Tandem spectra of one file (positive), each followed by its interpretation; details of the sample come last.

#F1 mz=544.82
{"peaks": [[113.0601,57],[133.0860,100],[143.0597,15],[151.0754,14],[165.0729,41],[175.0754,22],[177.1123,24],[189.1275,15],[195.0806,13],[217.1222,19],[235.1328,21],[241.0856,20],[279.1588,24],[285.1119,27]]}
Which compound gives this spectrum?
Low-mass fragments fit 113.0601 C6H9O2+. Retention 704 s.

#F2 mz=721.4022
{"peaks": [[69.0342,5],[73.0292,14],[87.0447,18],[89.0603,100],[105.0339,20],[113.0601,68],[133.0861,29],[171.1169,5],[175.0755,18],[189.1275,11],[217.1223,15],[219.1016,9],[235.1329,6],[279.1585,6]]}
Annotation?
Low-mass fragments fit 113.0601 C6H9O2+, 89.0603 C4H9O2+, 87.0447 C4H7O2+, 73.0292 C3H5O2+. Retention 708 s.

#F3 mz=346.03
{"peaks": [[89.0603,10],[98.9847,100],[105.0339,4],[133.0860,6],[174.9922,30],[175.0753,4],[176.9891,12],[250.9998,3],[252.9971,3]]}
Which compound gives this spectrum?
Low-mass fragments fit 89.0603 C4H9O2+. Retention 694 s.

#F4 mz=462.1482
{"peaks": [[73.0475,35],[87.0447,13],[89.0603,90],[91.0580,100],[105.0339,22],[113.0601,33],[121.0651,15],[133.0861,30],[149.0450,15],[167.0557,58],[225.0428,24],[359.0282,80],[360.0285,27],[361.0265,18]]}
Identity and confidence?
Reads as siloxane background ion. (p = 0.95). Retention 691 s.

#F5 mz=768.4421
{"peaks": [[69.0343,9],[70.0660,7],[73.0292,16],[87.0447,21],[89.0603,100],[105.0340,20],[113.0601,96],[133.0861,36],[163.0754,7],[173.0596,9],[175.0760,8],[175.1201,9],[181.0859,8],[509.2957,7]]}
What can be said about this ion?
Low-mass fragments fit 113.0601 C6H9O2+, 89.0603 C4H9O2+, 87.0447 C4H7O2+, 73.0292 C3H5O2+, 70.0660 C4H8N+, 69.0343 C4H5O+. Retention 694 s.

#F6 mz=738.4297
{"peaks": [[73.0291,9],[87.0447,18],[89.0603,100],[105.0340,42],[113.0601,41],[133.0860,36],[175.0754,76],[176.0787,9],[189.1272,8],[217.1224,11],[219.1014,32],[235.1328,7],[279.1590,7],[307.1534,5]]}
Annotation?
Low-mass fragments fit 113.0601 C6H9O2+, 89.0603 C4H9O2+, 87.0447 C4H7O2+, 73.0291 C3H5O2+. Retention 706 s.

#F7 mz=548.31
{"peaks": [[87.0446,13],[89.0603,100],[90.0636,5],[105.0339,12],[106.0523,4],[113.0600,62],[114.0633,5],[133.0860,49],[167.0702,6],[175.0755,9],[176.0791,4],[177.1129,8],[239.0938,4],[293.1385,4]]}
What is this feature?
Low-mass fragments fit 113.0600 C6H9O2+, 89.0603 C4H9O2+, 87.0446 C4H7O2+. Retention 690 s.

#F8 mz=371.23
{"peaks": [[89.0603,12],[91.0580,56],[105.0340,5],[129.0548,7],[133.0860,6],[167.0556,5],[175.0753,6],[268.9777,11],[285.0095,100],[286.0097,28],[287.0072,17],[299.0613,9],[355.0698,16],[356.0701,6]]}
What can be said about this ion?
Reads as siloxane background ion. (p = 0.95). Retention 691 s.

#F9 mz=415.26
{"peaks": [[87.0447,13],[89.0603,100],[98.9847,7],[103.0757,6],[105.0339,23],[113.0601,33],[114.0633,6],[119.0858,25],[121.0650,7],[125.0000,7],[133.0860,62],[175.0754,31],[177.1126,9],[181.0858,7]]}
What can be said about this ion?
Low-mass fragments fit 121.0650 C8H9O+, 119.0858 C9H11+, 113.0601 C6H9O2+, 103.0757 C5H11O2+, 89.0603 C4H9O2+, 87.0447 C4H7O2+. Retention 690 s.

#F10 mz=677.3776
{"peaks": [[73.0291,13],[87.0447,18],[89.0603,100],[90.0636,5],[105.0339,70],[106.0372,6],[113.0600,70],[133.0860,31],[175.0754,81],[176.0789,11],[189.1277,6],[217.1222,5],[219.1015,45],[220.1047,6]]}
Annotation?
Low-mass fragments fit 113.0600 C6H9O2+, 89.0603 C4H9O2+, 87.0447 C4H7O2+, 73.0291 C3H5O2+. Retention 700 s.

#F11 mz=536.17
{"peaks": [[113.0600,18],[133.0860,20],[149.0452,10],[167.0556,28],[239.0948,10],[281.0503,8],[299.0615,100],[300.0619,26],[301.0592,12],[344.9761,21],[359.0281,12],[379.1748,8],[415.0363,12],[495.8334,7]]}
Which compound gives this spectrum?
Reads as siloxane background ion. (p = 0.95). Retention 702 s.

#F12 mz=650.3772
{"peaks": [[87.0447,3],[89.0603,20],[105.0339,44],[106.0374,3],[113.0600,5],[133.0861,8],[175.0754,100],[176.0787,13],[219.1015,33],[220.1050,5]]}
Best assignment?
Low-mass fragments fit 113.0600 C6H9O2+, 89.0603 C4H9O2+. Retention 692 s.

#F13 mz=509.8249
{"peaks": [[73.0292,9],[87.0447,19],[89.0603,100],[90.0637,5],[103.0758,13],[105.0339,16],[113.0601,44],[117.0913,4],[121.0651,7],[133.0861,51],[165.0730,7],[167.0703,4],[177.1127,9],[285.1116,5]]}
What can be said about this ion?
Low-mass fragments fit 121.0651 C8H9O+, 113.0601 C6H9O2+, 103.0758 C5H11O2+, 89.0603 C4H9O2+, 87.0447 C4H7O2+, 73.0292 C3H5O2+. Retention 693 s.

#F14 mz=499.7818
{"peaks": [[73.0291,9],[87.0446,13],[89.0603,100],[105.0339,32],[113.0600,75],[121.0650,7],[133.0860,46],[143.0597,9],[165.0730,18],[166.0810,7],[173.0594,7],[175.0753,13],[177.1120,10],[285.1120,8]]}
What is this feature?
Low-mass fragments fit 121.0650 C8H9O+, 113.0600 C6H9O2+, 89.0603 C4H9O2+, 87.0446 C4H7O2+, 73.0291 C3H5O2+. Retention 707 s.

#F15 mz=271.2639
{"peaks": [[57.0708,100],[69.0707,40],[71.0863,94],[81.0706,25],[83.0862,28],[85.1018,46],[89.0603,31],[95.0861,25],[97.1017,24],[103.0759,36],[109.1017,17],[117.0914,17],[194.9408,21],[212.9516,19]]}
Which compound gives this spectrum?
Low-mass fragments fit 117.0914 C6H13O2+, 103.0759 C5H11O2+, 97.1017 C7H13+, 89.0603 C4H9O2+, 85.1018 C6H13+, 83.0862 C6H11+, 71.0863 C5H11+, 69.0707 C5H9+. Retention 692 s.

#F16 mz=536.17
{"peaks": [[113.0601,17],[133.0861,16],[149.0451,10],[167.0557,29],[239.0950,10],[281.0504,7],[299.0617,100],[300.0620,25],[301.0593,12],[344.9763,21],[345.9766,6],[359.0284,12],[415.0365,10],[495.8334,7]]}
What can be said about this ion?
Reads as siloxane background ion. (p = 0.95). Retention 691 s.

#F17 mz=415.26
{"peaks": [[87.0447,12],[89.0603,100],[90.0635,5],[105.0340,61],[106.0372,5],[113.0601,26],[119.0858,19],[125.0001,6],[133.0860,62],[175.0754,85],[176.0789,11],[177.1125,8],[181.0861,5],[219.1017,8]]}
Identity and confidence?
Low-mass fragments fit 119.0858 C9H11+, 113.0601 C6H9O2+, 89.0603 C4H9O2+, 87.0447 C4H7O2+. Retention 706 s.

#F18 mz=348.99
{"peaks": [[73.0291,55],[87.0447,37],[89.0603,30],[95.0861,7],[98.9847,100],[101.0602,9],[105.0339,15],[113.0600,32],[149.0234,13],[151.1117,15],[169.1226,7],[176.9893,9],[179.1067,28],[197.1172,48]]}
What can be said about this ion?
Low-mass fragments fit 113.0600 C6H9O2+, 101.0602 C5H9O2+, 95.0861 C7H11+, 89.0603 C4H9O2+, 87.0447 C4H7O2+, 73.0291 C3H5O2+. Retention 709 s.

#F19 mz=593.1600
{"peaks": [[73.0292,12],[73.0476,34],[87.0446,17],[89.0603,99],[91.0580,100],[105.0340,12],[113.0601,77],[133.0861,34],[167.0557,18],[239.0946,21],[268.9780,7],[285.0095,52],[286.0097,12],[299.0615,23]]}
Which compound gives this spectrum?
Low-mass fragments fit 113.0601 C6H9O2+, 89.0603 C4H9O2+, 87.0446 C4H7O2+, 73.0292 C3H5O2+. Retention 693 s.

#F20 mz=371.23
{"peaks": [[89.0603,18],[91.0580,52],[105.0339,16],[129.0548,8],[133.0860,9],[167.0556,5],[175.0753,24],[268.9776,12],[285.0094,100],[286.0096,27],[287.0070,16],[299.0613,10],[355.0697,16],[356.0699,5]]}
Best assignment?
Reads as siloxane background ion. (p = 0.95). Retention 704 s.

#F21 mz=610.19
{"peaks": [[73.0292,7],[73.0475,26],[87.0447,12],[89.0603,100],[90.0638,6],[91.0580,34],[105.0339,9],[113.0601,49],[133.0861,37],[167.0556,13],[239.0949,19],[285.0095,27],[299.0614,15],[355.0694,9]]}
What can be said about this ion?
Low-mass fragments fit 113.0601 C6H9O2+, 89.0603 C4H9O2+, 87.0447 C4H7O2+, 73.0292 C3H5O2+. Retention 703 s.

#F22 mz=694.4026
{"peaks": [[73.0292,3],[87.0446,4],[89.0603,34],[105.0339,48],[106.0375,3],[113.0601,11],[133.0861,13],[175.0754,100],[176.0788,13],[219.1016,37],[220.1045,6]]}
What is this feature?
Low-mass fragments fit 113.0601 C6H9O2+, 89.0603 C4H9O2+. Retention 699 s.

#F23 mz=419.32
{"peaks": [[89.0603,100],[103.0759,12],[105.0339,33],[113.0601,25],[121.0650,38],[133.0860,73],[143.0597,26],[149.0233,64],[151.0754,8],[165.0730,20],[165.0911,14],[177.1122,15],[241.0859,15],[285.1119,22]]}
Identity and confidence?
Low-mass fragments fit 121.0650 C8H9O+, 113.0601 C6H9O2+, 103.0759 C5H11O2+, 89.0603 C4H9O2+. Retention 691 s.

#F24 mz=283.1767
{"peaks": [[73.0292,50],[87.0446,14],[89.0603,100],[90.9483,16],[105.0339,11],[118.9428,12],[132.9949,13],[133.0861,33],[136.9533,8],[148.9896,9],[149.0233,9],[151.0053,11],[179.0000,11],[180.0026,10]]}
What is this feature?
Low-mass fragments fit 89.0603 C4H9O2+, 73.0292 C3H5O2+. Retention 709 s.

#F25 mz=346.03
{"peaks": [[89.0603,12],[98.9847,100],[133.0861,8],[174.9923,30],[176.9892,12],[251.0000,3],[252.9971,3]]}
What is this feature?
Low-mass fragments fit 89.0603 C4H9O2+. Retention 705 s.

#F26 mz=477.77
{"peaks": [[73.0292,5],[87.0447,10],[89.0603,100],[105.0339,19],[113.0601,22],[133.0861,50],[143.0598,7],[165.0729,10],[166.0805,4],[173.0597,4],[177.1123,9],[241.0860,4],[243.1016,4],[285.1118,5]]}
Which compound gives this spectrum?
Low-mass fragments fit 113.0601 C6H9O2+, 89.0603 C4H9O2+, 87.0447 C4H7O2+, 73.0292 C3H5O2+. Retention 705 s.

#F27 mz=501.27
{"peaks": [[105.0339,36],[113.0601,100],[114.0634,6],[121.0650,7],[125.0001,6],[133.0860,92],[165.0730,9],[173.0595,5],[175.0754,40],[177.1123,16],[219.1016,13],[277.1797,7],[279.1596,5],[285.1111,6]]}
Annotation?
Low-mass fragments fit 121.0650 C8H9O+, 113.0601 C6H9O2+. Retention 690 s.

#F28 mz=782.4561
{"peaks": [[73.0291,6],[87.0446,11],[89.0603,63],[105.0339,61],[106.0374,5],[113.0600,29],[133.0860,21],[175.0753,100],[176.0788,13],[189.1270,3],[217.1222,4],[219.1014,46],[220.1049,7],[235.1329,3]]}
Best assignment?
Low-mass fragments fit 113.0600 C6H9O2+, 89.0603 C4H9O2+, 87.0446 C4H7O2+, 73.0291 C3H5O2+. Retention 707 s.

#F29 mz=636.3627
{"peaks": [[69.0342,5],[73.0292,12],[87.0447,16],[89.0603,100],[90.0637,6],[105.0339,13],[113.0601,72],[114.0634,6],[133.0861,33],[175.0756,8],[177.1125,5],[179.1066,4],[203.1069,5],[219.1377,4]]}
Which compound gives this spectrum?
Low-mass fragments fit 113.0601 C6H9O2+, 89.0603 C4H9O2+, 87.0447 C4H7O2+, 73.0292 C3H5O2+, 69.0342 C4H5O+. Retention 700 s.

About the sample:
Organism: Theonella swinhoei
Mass spectrometer: Q Exactive
Study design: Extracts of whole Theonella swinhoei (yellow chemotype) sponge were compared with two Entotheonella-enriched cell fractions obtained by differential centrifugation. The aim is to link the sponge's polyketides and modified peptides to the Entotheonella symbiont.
Material: whole sponge
Strain: yellow chemotype
Title: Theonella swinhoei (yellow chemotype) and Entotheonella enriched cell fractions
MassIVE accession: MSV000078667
